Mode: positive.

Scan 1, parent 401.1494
69.0702 13 C5H9+
98.9842 22 H4O4P+
167.0470 69 C5H12O4P+
235.1097 100 C10H20O4P+
236.1129 4
401.1498 24 C15H31O8P2+ precursor
Result: [M+H]+ of C15H30O8P2; a weak lead is CC1(C)COP(=O)(OCC(C)(C)COP2(=O)OCC(C)(C)CO2)OC1 or something close to it. Observed at 3.0 min.
Chance of each structure for C15H30O8P2 [M+H]+: CC1(C)COP(=O)(OCC(C)(C)COP2(=O)OCC(C)(C)CO2)OC1 (37%); CC1(C)COP(=O)(OCCCCCOP2(=O)OCC(C)(C)CO2)OC1 (in silico) (5%); none of these (58%)

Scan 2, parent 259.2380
55.0548 4
57.0706 4
67.0547 12 C5H7+
69.0704 12 C5H9+
81.0700 25 C6H9+
82.9452 3
83.0857 12 C6H11+
85.0651 13 C5H9O+
95.0857 58 C7H11+
97.0650 13 C6H9O+
99.0809 4
105.0701 4
109.1012 11 C8H13+
119.0858 12 C9H11+
121.1016 11 C9H13+
133.1018 14 C10H13+
137.1330 5 C10H17+
151.1486 4
161.1329 40
172.9419 4
179.1432 47
197.1540 31
198.0501 6
213.9680 4
214.1805 100 C12H24NO2+ loss of C2H7N
215.0523 21
215.1644 35
215.1843 8
Result: Likely formula C14H30N2O2 ([M+H]+, ion C14H31N2O2+). This scan alone may not settle the call. Observed at 3.0 min.

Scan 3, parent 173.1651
57.0704 55 C4H9+
74.0968 14 C4H12N+ loss of C5H9NO
90.9034 11
99.0034 3
100.0758 8 C5H10NO+ loss of C4H11N
100.1124 3
117.1024 22 C5H13N2O+ loss of C4H8
122.0194 20
130.1592 100 C8H20N+ loss of HNCO
131.1624 4
131.9299 11
132.0038 7
149.9406 31
150.0144 33
156.1387 13 C9H18NO+ loss of NH3
167.9508 3
173.1651 90 C9H21N2O+ precursor
Result: Tentatively 1,1-dibutylurea, CCCCN(CCCC)C(N)=O (C9H20N2O, [M+H]+). Observed at 3.0 min.
Chance of each structure for C9H20N2O [M+H]+: 1,1-dibutylurea, CCCCN(CCCC)C(N)=O (51%); none of these (49%)

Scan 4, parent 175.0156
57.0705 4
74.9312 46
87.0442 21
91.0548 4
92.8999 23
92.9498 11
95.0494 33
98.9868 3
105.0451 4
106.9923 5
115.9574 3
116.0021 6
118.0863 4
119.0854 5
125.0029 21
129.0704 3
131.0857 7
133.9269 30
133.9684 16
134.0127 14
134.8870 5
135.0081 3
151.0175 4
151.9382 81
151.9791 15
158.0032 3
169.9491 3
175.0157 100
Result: Tentative composition C8H8KO2+. This ion alone may not settle the call. Some main peaks are unassigned, so the spectrum may be mixed. Observed at 3.1 min.

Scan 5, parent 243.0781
69.0703 20 C5H9+
95.0492 2
175.0158 100 C6H8O4P+ loss of C5H8
176.0193 2
187.0157 14 C7H8O4P+ loss of C4H8
201.0313 6 C8H10O4P+ loss of C3H6
243.0783 25 C11H16O4P+ precursor
Result: Likely formula C11H15O4P ([M+H]+, ion C11H16O4P+). Likely class: Organic phosphoric acids and derivatives. Observed at 3.1 min.
Chance of each structure for C11H15O4P [M+H]+: CC1(C)COP(=O)(Oc2ccccc2)OC1 (49%); CC1(C)CCOP(=O)(Oc2ccccc2)O1 (8%); CC1CC(C)OP(=O)(Oc2ccccc2)O1 (3%); none of these (40%)

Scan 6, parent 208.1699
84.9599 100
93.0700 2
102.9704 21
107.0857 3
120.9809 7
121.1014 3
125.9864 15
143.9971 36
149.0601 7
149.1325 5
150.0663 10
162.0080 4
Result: The ion is C13H22NO+. This ion alone may not settle the call. Some main peaks are unassigned, so the spectrum may be mixed. Observed at 3.0 min.

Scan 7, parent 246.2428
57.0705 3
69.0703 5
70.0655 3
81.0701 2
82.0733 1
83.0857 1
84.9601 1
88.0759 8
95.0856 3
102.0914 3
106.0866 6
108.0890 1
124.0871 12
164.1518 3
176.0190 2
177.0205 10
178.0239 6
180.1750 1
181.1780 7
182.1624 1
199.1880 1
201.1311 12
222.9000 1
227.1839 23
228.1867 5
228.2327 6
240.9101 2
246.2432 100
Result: Tentative composition C14H32NO2+. Observed at 3.0 min.

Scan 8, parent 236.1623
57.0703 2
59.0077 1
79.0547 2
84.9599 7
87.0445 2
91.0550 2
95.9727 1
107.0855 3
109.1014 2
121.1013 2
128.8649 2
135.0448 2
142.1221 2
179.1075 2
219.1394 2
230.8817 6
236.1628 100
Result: Tentative composition C12H23NNaO2+. This ion alone may not settle the call. Observed at 3.0 min.

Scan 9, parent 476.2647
80.9485 13
89.0601 12
119.0858 100 C9H11+
129.0546 10 C6H9O3+
133.0649 12 C9H9O+
133.0864 8
135.0809 30 C9H11O+
151.0762 10 C9H11O2+
Result: Tentative composition C24H39NNaO7+. This ion alone may not settle the call. Observed at 3.1 min.

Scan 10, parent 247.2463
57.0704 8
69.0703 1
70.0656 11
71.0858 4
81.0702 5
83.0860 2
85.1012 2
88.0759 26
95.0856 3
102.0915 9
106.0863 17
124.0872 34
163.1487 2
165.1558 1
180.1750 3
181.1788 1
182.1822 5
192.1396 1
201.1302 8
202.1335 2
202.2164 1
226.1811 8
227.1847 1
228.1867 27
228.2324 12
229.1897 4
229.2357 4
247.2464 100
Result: The ion is C14H32NO2+. The selected precursor is its M+1 isotope peak. Observed at 3.0 min.

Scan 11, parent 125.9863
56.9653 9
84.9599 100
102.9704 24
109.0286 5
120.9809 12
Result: Reads as calcium adduct ion (CaC3H4NO2+). Observed at 3.1 min.

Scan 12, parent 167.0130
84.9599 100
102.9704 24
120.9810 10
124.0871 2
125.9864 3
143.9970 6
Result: Likely inorganic or metal-containing ion. Observed at 3.0 min.

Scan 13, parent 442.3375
57.0340 8 C3H5O+
59.0496 100 C3H7O+
81.0702 4
84.0809 4
87.0442 8 C4H7O2+
89.0599 10 C4H9O2+ (piece *COC(C)CO)
101.0598 4 C5H9O2+
102.0915 12
115.0754 5 C6H11O2+
117.0912 40 C6H13O2+
123.1167 8 C9H15+
133.0651 2
133.0865 6 C6H13O3+
143.1066 9 C8H15O2+
175.1329 15 C9H19O3+
201.1311 20
202.1078 6 C9H16NO4+
216.1233 4 C10H18NO4+
233.1752 5 C12H25O4+
334.7273 4
335.2305 3
425.3114 3
Result: [M+NH4]+ of C21H44O8, probably PPG (7), CC(O)COC(C)COC(C)COC(C)COC(C)COC(C)COC(C)CO. Likely class: Organooxygen compounds. Observed at 3.0 min.
Chance of each structure for C21H44O8 [M+NH4]+: PPG (7), CC(O)COC(C)COC(C)COC(C)COC(C)COC(C)COC(C)CO (81%); CC(O)COCC(C)OCC(C)OCC(C)OCC(C)OCC(C)OCC(C)O (3%); none of these (16%)

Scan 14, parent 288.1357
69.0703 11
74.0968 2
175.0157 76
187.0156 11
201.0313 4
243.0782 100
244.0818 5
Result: Precursor loses C2H7N to 243.0782. Fragments with one fitting formula: 69.0703 C5H9+. Tentative formulas, best first: C13H23NO4P+ (90% of fragment height). Observed at 3.1 min.

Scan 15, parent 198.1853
55.0548 20 C4H7+
57.0705 11 C4H9+
67.0546 36 C5H7+
69.0702 32 C5H9+
74.0968 18 C4H12N+
74.9312 100
81.0701 55 C6H9+
83.0857 37 C6H11+
95.0856 86 C7H11+
96.0891 17
97.0648 23 C6H9O+
97.1013 18 C7H13+
100.0757 18 C5H10NO+ loss of C7H14
106.9921 27
107.0858 14 C8H11+ loss of C4H13NO
109.1014 23 C8H13+ loss of C4H11NO
115.9574 28
121.1011 12 C9H13+ loss of C3H11NO
125.0027 58
133.9680 60
135.1171 20 C10H15+ loss of C2H9NO
151.9788 36
158.0030 24
161.1328 21
163.1484 23 C12H19+ loss of H2O + NH3
176.0134 16
181.1593 13 C12H21O+ loss of NH3
198.1857 21 C12H24NO+ precursor
Result: The ion is C12H24NO+. Observed at 3.0 min.

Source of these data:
Source given for the study: environmental samples
Instrument: Q Exactive
Preparation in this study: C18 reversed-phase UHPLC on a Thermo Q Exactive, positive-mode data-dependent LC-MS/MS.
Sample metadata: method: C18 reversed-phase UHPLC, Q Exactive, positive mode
Data set: EMP 500 Metabolomics
